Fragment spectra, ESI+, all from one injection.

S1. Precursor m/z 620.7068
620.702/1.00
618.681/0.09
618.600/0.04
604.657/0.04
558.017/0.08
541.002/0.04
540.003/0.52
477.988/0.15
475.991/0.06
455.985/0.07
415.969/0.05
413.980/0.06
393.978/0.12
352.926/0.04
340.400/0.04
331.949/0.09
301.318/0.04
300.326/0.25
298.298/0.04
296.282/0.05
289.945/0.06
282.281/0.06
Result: Reads as inorganic or metal-containing ion. A better scan would help confirm this. (p = 0.78). Elutes at 639 s.

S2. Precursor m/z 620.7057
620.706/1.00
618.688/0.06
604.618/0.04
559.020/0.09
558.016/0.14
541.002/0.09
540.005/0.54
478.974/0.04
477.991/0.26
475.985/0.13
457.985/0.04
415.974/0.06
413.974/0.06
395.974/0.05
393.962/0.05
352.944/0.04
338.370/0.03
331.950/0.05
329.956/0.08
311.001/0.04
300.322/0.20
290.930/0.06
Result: Reads as inorganic or metal-containing ion. (p = 0.80). Elutes at 633 s.

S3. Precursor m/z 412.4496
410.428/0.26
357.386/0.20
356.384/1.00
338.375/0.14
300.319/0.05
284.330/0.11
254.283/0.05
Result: Ion formula probably C27H58NO+. A better scan would help confirm this. Some main peaks are unassigned, so the spectrum may be mixed. Elutes at 643 s.

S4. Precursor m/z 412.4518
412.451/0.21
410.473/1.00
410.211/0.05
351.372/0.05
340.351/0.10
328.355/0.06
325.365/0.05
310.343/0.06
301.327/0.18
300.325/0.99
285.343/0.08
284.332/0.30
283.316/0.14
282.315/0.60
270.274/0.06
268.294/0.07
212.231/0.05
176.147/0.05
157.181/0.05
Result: Ion formula probably C27H58NO+. A better scan would help confirm this. Elutes at 596 s.

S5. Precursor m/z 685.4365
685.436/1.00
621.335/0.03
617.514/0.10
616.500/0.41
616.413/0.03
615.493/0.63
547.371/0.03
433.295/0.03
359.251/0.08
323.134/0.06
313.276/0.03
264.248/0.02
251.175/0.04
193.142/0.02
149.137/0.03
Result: Reads as siloxane background ion. A better scan would help confirm this. (p = 0.92). Elutes at 634 s.

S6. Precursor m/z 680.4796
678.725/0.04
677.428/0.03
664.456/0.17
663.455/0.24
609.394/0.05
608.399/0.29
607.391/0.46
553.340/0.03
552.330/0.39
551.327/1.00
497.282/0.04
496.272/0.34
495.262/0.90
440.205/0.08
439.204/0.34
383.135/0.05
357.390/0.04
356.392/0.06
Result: Neutral losses: NH3 to 663.455. [M+NH4]+ of C42H63O4P, probably Tris(2,4-di-tert-butylphenyl)phosphate, CC(C)(C)c1ccc(OP(=O)(Oc2ccc(C(C)(C)C)cc2C(C)(C)C)Oc2ccc(C(C)(C)C)cc2C(C)(C)C)c(C(C)(C)C)c1. (p = 0.80). Elutes at 618 s.
Structure candidates for C42H63O4P [M+NH4]+, most likely first: Tris(2,4-di-tert-butylphenyl)phosphate, CC(C)(C)c1ccc(OP(=O)(Oc2ccc(C(C)(C)C)cc2C(C)(C)C)Oc2ccc(C(C)(C)C)cc2C(C)(C)C)c(C(C)(C)C)c1, p=0.80; none of these, p=0.20

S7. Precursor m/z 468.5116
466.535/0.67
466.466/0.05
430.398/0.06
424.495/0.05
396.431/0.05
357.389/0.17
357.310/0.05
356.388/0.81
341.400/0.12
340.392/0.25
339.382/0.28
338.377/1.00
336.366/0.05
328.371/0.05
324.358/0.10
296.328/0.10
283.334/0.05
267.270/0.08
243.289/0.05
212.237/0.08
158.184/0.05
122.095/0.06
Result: Assigned ions: 356.388 C23H50NO+, 340.392 C23H50N+, 212.237 C14H30N+. Ion formula probably C31H66NO+. Elutes at 604 s.

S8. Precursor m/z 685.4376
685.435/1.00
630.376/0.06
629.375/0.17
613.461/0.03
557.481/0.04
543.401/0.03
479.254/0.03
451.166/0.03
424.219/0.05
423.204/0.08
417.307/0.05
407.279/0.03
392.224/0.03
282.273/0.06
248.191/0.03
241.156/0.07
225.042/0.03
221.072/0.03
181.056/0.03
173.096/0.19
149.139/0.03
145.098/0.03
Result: Neutral losses: C4H8 to 629.375. By mass alone: 149.139 C5H17N4O+. No formula scored well. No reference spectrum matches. Elutes at 593 s.

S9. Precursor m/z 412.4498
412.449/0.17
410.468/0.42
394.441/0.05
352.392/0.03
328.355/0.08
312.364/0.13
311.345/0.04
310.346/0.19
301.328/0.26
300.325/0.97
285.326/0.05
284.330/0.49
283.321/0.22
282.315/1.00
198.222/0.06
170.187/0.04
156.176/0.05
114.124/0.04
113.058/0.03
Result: Ion formula probably C27H58NO+. A better scan would help confirm this. Elutes at 601 s.

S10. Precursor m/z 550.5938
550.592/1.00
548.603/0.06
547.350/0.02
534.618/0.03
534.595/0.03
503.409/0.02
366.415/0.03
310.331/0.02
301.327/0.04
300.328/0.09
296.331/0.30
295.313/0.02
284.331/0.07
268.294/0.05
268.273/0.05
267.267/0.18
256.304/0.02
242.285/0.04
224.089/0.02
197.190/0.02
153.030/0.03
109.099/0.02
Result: By mass alone: 153.030 C6H5N2O3+. Tentative formulas, best first: C37H76NO+ (score 0.35, explains 43%). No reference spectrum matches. Elutes at 605 s.

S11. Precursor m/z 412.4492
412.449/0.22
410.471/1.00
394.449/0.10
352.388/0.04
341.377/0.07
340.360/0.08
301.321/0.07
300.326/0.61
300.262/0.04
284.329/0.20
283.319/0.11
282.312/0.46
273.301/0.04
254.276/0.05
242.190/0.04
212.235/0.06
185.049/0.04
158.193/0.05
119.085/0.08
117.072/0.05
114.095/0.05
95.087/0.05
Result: Ion formula probably C27H58NO+. A better scan would help confirm this. Some main peaks are unassigned, so the spectrum may be mixed. Elutes at 595 s.

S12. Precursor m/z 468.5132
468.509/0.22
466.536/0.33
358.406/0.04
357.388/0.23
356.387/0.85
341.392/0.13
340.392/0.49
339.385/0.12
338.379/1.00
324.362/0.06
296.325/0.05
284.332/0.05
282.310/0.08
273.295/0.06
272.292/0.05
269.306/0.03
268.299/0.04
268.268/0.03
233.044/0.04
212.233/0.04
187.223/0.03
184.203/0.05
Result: Fragments: 338.379 C23H48N+, 324.362 C22H46N+. Ion formula probably C31H66NO+. Elutes at 624 s.

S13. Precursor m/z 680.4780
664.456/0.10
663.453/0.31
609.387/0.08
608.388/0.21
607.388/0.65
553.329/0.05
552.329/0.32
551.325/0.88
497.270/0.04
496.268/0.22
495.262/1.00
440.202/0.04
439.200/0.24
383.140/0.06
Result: Neutral losses: NH3 to 663.453. Ion formula probably C42H67NO4P+. Another ion of the same compound would help confirm this. Elutes at 615 s.

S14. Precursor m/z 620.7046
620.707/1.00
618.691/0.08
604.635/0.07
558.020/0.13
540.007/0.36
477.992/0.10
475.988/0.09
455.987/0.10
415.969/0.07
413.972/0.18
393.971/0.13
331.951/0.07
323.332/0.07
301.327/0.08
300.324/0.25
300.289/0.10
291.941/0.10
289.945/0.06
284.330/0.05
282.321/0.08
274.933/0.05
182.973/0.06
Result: Reads as inorganic or metal-containing ion. A better scan would help confirm this. (p = 0.78). Elutes at 637 s.

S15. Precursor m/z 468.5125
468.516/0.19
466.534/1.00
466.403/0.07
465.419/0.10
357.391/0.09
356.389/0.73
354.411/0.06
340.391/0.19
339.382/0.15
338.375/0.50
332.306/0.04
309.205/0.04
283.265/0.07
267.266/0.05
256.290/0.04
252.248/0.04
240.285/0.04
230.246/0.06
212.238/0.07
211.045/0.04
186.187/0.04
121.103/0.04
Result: Ion formula probably C31H66NO+. Elutes at 603 s.

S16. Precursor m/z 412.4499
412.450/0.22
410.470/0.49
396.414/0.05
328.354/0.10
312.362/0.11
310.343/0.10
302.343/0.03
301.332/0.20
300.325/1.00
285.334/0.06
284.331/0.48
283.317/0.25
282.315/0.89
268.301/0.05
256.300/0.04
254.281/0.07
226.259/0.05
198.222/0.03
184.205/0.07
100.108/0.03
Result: Composition C27H58NO+; not identified further. A better scan would help confirm this. Elutes at 602 s.

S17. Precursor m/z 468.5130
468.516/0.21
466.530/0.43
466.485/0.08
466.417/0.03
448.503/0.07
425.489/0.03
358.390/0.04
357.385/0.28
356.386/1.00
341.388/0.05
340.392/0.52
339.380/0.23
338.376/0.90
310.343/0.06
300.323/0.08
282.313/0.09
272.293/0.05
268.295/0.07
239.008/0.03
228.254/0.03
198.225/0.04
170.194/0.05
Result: Ion formula probably C31H66NO+. This spectrum alone may not be enough to confirm it. Elutes at 623 s.

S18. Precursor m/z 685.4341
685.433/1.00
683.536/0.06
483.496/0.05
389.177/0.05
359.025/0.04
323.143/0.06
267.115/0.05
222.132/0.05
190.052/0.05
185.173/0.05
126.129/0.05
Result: Reads as siloxane background ion. A better scan would help confirm this. (p = 0.93). Elutes at 647 s.

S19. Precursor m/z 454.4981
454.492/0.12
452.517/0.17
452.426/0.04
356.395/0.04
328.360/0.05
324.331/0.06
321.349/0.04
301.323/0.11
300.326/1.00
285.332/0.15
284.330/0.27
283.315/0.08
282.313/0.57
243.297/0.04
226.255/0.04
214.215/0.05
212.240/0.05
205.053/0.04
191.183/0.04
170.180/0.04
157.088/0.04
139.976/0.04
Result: Ion formula probably C30H64NO+. A better scan would help confirm this. Elutes at 625 s.

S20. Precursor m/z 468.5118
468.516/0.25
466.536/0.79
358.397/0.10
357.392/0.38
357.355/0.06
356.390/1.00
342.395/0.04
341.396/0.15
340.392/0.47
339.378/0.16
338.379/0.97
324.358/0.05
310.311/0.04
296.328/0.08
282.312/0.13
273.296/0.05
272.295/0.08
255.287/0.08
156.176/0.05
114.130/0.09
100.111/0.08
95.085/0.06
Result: Ion formula probably C31H66NO+. Elutes at 626 s.

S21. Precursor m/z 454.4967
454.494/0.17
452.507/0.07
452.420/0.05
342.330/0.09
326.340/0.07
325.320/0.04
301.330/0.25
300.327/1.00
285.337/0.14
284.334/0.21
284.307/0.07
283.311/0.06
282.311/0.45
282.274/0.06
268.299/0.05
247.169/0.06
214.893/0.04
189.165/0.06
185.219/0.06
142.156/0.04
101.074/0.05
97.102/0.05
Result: Composition C30H64NO+; not identified further. A better scan would help confirm this. Elutes at 622 s.

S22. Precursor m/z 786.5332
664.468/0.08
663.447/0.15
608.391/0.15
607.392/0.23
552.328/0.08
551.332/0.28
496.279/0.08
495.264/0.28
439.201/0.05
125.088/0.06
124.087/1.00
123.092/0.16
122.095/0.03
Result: By mass alone: 124.087 C6H10N3+, 123.092 C7H11N2+. No formula scored well. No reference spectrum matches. Elutes at 614 s.

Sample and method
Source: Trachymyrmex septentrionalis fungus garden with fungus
Mass spectrometer: maXis
Sample metadata: extract: dichloromethane-methanol 2:1; material: fungus garden; strain: JKS1884; method: C18 reverse phase, ESI positive, maXis Q-TOF
Data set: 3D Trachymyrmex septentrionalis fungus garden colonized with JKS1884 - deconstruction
